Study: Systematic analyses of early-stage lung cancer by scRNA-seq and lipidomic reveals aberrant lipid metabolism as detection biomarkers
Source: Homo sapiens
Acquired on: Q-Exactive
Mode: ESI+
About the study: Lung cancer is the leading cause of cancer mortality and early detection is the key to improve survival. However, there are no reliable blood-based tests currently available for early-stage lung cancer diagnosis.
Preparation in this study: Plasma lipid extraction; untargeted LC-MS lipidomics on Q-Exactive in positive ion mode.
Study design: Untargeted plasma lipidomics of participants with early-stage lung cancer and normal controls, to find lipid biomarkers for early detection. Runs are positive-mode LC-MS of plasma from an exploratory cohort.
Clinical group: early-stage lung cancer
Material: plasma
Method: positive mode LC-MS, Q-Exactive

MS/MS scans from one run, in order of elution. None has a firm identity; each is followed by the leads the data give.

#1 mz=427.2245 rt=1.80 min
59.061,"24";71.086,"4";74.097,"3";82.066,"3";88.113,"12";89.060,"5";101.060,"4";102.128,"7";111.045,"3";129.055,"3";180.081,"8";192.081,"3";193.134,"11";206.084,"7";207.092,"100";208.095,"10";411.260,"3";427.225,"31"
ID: Likely Pratosartan, CCCc1nc2c(n1Cc1ccc(-c3ccccc3-c3nn[nH]n3)cc1)C(=O)CCCC2 (C25H26N6O, [M+H]+). Class: Benzene and substituted derivatives. Estimated probability 0.79.
Peaks: 427.225 C25H27N6O+ (precursor); 207.092 C14H11N2+; 193.134 C11H17N2O+ (*n1c(CCC)nc2c1C(=O)CCCC2); 180.081 C13H10N+; 102.128 C6H16N+; 88.113 C5H14N+; 71.086 C5H11+; 59.061 C2H7N2+
Chance of each structure for C25H26N6O [M+H]+: Pratosartan, CCCc1nc2c(n1Cc1ccc(-c3ccccc3-c3nn[nH]n3)cc1)C(=O)CCCC2 (79%); not listed (21%)

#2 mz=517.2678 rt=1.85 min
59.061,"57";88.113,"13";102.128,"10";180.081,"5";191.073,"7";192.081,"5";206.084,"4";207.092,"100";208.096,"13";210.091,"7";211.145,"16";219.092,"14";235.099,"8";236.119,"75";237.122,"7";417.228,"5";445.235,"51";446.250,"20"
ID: Fragments with one fitting formula: 102.128 C6H16N+, 88.113 C5H14N+, 59.061 C2H7N2+.

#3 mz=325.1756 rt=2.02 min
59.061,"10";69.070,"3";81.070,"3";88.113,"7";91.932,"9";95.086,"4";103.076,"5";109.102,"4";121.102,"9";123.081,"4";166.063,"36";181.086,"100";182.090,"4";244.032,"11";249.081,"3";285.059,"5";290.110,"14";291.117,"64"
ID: C16H25N2O5+; most likely C16H24N2O5 as [M+H]+. No structure assigned. This scan alone may not settle the call. Estimated probability 0.71.
Peaks: 181.086 C10H13O3+; 166.063 C9H10O3+•; 123.081 C8H11O+; 121.102 C9H13+; 103.076 C5H11O2+; 95.086 C7H11+; 88.113 C5H14N+; 59.061 C2H7N2+
